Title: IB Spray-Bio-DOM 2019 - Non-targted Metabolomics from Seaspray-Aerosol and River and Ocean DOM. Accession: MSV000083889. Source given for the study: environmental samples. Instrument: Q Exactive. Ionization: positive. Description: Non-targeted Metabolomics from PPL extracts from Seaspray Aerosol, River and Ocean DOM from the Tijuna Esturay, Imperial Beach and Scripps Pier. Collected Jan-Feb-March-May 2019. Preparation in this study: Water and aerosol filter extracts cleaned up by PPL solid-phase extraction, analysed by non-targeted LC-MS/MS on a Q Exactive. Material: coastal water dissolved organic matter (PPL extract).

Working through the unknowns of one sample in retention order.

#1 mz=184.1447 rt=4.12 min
	[83.086, 3] <C6H11+ (loss of C3H7N3O)>
	[100.112, 12] <C6H14N+ (loss of C3H4N2O)>
	[114.128, 52] <C7H16N+ (loss of C2H2N2O)>
	[124.076, 7] <C7H10NO+ (loss of C2H8N2)>
	[138.091, 6] <C8H12NO+ (loss of CH6N2)>
	[156.102, 2]
	[156.150, 12] <C8H18N3+ (loss of CO)>
	[166.085, 2]
	[166.122, 1]
	[184.145, 100] <precursor>
Likely formula C9H17N3O ([M+H]+, ion C9H18N3O+). Class: Carboxylic acids and derivatives.
Candidates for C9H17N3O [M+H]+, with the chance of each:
0.16 CCCCCC1C(=O)N=C(N)N1C (in silico)
0.84 none of these

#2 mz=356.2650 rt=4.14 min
	[81.070, 17] <C6H9+>
	[83.086, 4]
	[87.044, 25] <C4H7O2+>
	[89.060, 59] <C4H9O2+>
	[99.081, 47] <C6H11O+>
	[101.060, 3]
	[103.039, 12] <C4H7O3+>
	[103.076, 64] <C5H11O2+>
	[107.070, 6] <C4H11O3+>
	[113.060, 8] <C6H9O2+>
	[115.039, 3]
	[115.076, 5] <C6H11O2+>
	[117.055, 69] <C5H9O3+>
	[127.076, 6] <C7H11O2+>
	[129.055, 6] <C6H9O3+>
	[131.070, 6] <C6H11O3+>
	[131.107, 4] <C7H15O2+>
	[133.086, 54]
	[135.065, 4] <C5H11O4+>
	[143.107, 30] <C8H15O2+>
	[147.066, 3]
	[147.102, 66] <C7H15O3+>
	[151.097, 16] <C6H15O4+>
	[161.117, 5] <C8H17O3+ (loss of C8H21NO4)>
	[173.118, 3]
	[187.133, 14] <C10H19O3+ (loss of C6H19NO4)>
	[191.128, 4] <C9H19O4+ (loss of C7H19NO3)>
	[205.144, 3]
	[231.159, 4]
	[249.170, 4]
	[253.165, 4] <C11H25O6+ (loss of C5H13NO)>
	[293.196, 13] <C14H29O6+ (loss of C2H9NO)>
	[311.207, 100] <C14H31O7+ (loss of C2H7N)>
	[320.115, 2]
	[338.127, 4]
	[356.268, 18] <precursor>
Likely formula C16H34O7 ([M+NH4]+, ion C16H38NO7+). This scan alone may not settle the call.

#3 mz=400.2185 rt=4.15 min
	[87.044, 17] <C4H7O2+>
	[89.060, 19] <C4H9O2+>
	[99.081, 2]
	[103.039, 100] <C4H7O3+>
	[103.075, 4]
	[113.060, 6] <C6H9O2+>
	[117.055, 2]
	[121.086, 2]
	[131.071, 8] <C6H11O3+>
	[133.086, 17]
	[147.065, 9] <C6H11O4+>
	[163.097, 3]
	[175.097, 3]
	[177.112, 5] <C8H17O4+>
	[191.092, 5] <C8H15O5+>
	[207.123, 3]
	[235.118, 4] <C10H19O6+ (loss of C6H15NO4)>
	[279.145, 3]
	[307.176, 11] <C14H27O7+ (loss of C2H7NO3)>
	[337.187, 5] <C15H29O8+ (loss of CH5NO2)>
	[355.234, 4]
Ion formula probably C16H34NO10+.

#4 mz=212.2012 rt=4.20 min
	[81.070, 7] <C6H9+ (loss of C7H17NO)>
	[83.049, 4] <C5H7O+ (loss of C8H19N)>
	[83.086, 5] <C6H11+ (loss of C7H15NO)>
	[92.049, 3]
	[93.070, 4] <C7H9+ (loss of C6H17NO)>
	[94.065, 62] <C6H8N+ (loss of C7H18O)>
	[95.049, 3] <C6H7O+ (loss of C7H19N)>
	[95.086, 9] <C7H11+ (loss of C6H15NO)>
	[97.065, 5] <C6H9O+ (loss of C7H17N)>
	[97.101, 10] <C7H13+ (loss of C6H13NO)>
	[107.086, 9] <C8H11+ (loss of C5H15NO)>
	[109.101, 3] <C8H13+ (loss of C5H13NO)>
	[111.080, 4] <C7H11O+ (loss of C6H15N)>
	[111.117, 21] <C8H15+ (loss of C5H11NO)>
	[119.060, 80]
	[121.101, 20]
	[123.117, 5] <C9H15+ (loss of C4H11NO)>
	[124.076, 4]
	[125.096, 13] <C8H13O+ (loss of C5H13N)>
	[134.105, 2]
	[135.117, 11] <C10H15+ (loss of C3H11NO)>
	[137.133, 8] <C10H17+ (loss of C3H9NO)>
	[139.112, 24] <C9H15O+ (loss of C4H11N)>
	[151.148, 3]
	[176.152, 3]
	[177.164, 19] <C13H21+ (loss of H2O + NH3)>
	[194.190, 4] <C13H24N+ (loss of H2O)>
	[195.092, 31]
	[195.174, 16] <C13H23O+ (loss of NH3)>
	[212.201, 100] <precursor>
Likely formula C13H25NO ([M+H]+, ion C13H26NO+).

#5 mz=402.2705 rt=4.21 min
	[87.044, 4]
	[89.060, 76] <C4H9O2+>
	[103.076, 100] <C5H11O2+ (*CCOCCOC)>
	[133.086, 57]
	[147.102, 37] <C7H15O3+ (*CCOCCOCCOC)>
	[177.112, 16] <C8H17O4+>
	[221.139, 2]
	[341.218, 2]
	[385.244, 22] <C17H37O9+ (loss of NH3)>
Likely COCCOCCOCCOCCOCCOCCOCCOCCO (C17H36O9, [M+NH4]+). Class: Organooxygen compounds.
Candidates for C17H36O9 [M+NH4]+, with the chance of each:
0.77 COCCOCCOCCOCCOCCOCCOCCOCCO
0.23 none of these

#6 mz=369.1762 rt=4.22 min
	[87.044, 4] <C4H7O2+>
	[89.060, 4] <C4H9O2+>
	[103.039, 38] <C4H7O3+>
	[103.076, 6] <C5H11O2+>
	[117.055, 100] <C5H9O3+>
	[122.060, 4]
	[133.086, 3]
	[147.065, 3]
	[147.102, 2]
	[150.055, 5]
	[161.081, 8] <C7H13O4+>
	[164.071, 12]
	[182.081, 6]
	[333.091, 19]
	[351.101, 13]
[M+H]+ of C15H28O10; best candidate, uncertain: COC(=O)COCCOCCOCCOCCOCCOCC(=O)O. Class: Carboxylic acids and derivatives.
Candidates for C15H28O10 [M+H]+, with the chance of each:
0.62 COC(=O)COCCOCCOCCOCCOCCOCC(=O)O
0.38 none of these

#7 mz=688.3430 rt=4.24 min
	[87.044, 12] <C4H7O2+>
	[89.060, 100] <C4H9O2+>
	[131.070, 4] <C6H11O3+>
	[133.086, 70]
	[175.097, 3]
	[177.112, 22] <C8H17O4+>
	[221.139, 4]
	[283.176, 3]
	[591.360, 25] <C26H55O14+ (loss of H3NO3S)>
	[608.386, 11]
Ion formula probably C26H58NO17S+.
Candidates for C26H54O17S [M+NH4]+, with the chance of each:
0.49 O=S(=O)(O)OCCOCCOCCOCCOCCOCCOCCOCCOCCOCCOCCOCCOCCO
0.51 none of these

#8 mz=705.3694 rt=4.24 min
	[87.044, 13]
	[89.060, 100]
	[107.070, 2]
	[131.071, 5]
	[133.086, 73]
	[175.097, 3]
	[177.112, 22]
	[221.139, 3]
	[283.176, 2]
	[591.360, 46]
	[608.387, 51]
By mass alone: 89.060 C4H9O2+, 87.044 C4H7O2+. Commonly read as 89.060 (polyethylene glycol unit), though other structures fit.

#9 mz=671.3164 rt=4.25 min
	[87.044, 13] <C4H7O2+>
	[89.060, 100] <C4H9O2+>
	[107.071, 3]
	[131.071, 5] <C6H11O3+>
	[133.086, 68]
	[175.097, 3]
	[177.112, 20] <C8H17O4+>
	[221.139, 3]
	[591.360, 4]
Likely formula C26H54O17S ([M+H]+, ion C26H55O17S+). Class: Organic sulfuric acids and derivatives.
Candidates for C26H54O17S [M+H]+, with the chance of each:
0.49 O=S(=O)(O)OCCOCCOCCOCCOCCOCCOCCOCCOCCOCCOCCOCCOCCO
0.51 none of these

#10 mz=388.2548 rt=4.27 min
	[87.044, 100] <C4H7O2+>
	[89.060, 9] <C4H9O2+>
	[95.049, 3]
	[113.060, 8] <C6H9O2+>
	[117.091, 3]
	[131.070, 28] <C6H11O3+>
	[133.086, 4]
	[175.097, 6] <C8H15O4+>
	[201.112, 2]
	[219.123, 13]
	[307.176, 7] <C14H27O7+ (loss of C2H11NO2)>
[M+NH4]+ of C16H34O9; best candidate, uncertain: Octaethylene glycol, OCCOCCOCCOCCOCCOCCOCCOCCO. Class: Organooxygen compounds.
Candidates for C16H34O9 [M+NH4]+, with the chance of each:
0.66 Octaethylene glycol, OCCOCCOCCOCCOCCOCCOCCOCCO
0.34 none of these

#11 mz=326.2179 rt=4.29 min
	[75.044, 59] <C3H7O2+>
	[76.048, 13]
	[85.029, 18] <C4H5O2+>
	[86.097, 9]
	[87.044, 28] <C4H7O2+>
	[89.060, 46] <C4H9O2+>
	[97.065, 17] <C6H9O+>
	[99.081, 15] <C6H11O+>
	[101.060, 10] <C5H9O2+>
	[103.039, 51] <C4H7O3+>
	[103.076, 28] <C5H11O2+>
	[113.060, 20] <C6H9O2+>
	[114.063, 9]
	[115.076, 41] <C6H11O2+>
	[116.079, 21]
	[117.055, 100] <C5H9O3+>
	[117.091, 11] <C6H13O2+>
	[123.081, 25] <C8H11O+>
	[131.070, 16] <C6H11O3+ (loss of C8H21NO4)>
	[133.086, 47]
	[134.089, 27]
	[139.123, 10]
	[147.102, 33] <C7H15O3+ (loss of C7H17NO4)>
	[165.092, 11] <C10H13O2+ (loss of C4H19NO5)>
	[173.118, 11] <C9H17O3+ (loss of C5H15NO4)>
	[174.121, 14]
	[191.128, 12] <C9H19O4+ (loss of C5H13NO3)>
	[192.131, 16]
	[223.118, 29] <C9H19O6+ (loss of C5H13NO)>
	[255.171, 10]
	[262.112, 9]
	[281.197, 15] <C13H29O6+ (loss of CH3NO)>
	[290.159, 11]
	[298.213, 19]
	[308.111, 10]
	[308.188, 11]
Likely formula C14H28O7 ([M+NH4]+, ion C14H32NO7+).

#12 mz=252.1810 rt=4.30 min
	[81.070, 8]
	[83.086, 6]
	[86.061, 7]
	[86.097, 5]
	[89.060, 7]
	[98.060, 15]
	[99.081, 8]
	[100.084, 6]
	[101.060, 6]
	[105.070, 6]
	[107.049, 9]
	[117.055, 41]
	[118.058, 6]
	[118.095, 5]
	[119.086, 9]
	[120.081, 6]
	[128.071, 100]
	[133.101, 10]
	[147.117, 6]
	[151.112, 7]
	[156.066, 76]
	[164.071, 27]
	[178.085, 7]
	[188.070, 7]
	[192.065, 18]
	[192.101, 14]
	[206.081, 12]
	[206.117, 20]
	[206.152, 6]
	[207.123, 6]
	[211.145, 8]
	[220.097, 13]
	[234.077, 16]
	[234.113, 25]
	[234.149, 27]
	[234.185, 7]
Ion formula probably C11H26NO5+. Another ion of the same compound would help confirm this.

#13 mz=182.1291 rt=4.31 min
	[81.070, 1]
	[98.060, 1]
	[112.087, 1]
	[112.112, 2] <C7H14N+ (loss of C2H2N2O)>
	[121.101, 1]
	[122.060, 1]
	[122.105, 3]
	[124.051, 2] <C5H6N3O+ (loss of C4H10)>
	[126.066, 15] <C5H8N3O+ (loss of C4H8)>
	[136.076, 2] <C8H10NO+ (loss of CH6N2)>
	[139.074, 20] <C6H9N3O+•>
	[140.082, 8] <C6H10N3O+ (loss of C3H6)>
	[150.055, 1]
	[150.075, 1]
	[153.067, 1]
	[154.086, 1]
	[154.134, 1] <C8H16N3+ (loss of CO)>
	[164.071, 2]
	[182.129, 100] <precursor>
Likely formula C9H15N3O ([M+H]+, ion C9H16N3O+).

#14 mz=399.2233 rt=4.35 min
	[87.044, 4]
	[89.060, 34] <C4H9O2+>
	[103.039, 3]
	[103.076, 2]
	[117.055, 100] <C5H9O3+>
	[133.086, 19]
	[161.081, 7] <C7H13O4+>
	[177.113, 3]
[M+H]+ of C17H34O10; best candidate, uncertain: COC(=O)COCCOCCOCCOCCOCCOCCOCCO. Class: Carboxylic acids and derivatives.
Candidates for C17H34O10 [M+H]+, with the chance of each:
0.60 COC(=O)COCCOCCOCCOCCOCCOCCOCCO
0.05 O=C(O)CCOCCOCCOCCOCCOCCOCCOCCO
0.35 none of these

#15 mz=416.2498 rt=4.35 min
	[87.044, 3]
	[89.060, 34] <C4H9O2+>
	[103.039, 3]
	[117.055, 100] <C5H9O3+>
	[133.086, 24]
	[161.081, 10] <C7H13O4+>
	[177.112, 7] <C8H17O4+>
	[399.223, 8] <C17H35O10+ (loss of NH3)>
Tentatively COC(=O)COCCOCCOCCOCCOCCOCCOCCO or a related isomer (C17H34O10, [M+NH4]+). Class: Carboxylic acids and derivatives.
Candidates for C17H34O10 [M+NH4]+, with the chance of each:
0.38 COC(=O)COCCOCCOCCOCCOCCOCCOCCO
0.62 none of these

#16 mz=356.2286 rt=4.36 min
	[87.044, 100] <C4H7O2+>
	[89.060, 13] <C4H9O2+>
	[95.049, 3]
	[97.065, 2]
	[99.044, 2]
	[99.081, 3]
	[103.039, 9] <C4H7O3+>
	[113.060, 9] <C6H9O2+>
	[117.055, 30] <C5H9O3+>
	[117.091, 3]
	[131.071, 24] <C6H11O3+>
	[133.086, 6]
	[161.081, 5] <C7H13O4+ (loss of C8H21NO4)>
	[175.097, 6] <C8H15O4+ (loss of C7H19NO4)>
	[201.112, 3]
	[219.123, 9]
	[307.175, 3]
	[324.203, 4]
	[356.229, 20] <precursor>
Likely formula C15H30O8 ([M+NH4]+, ion C15H34NO8+).
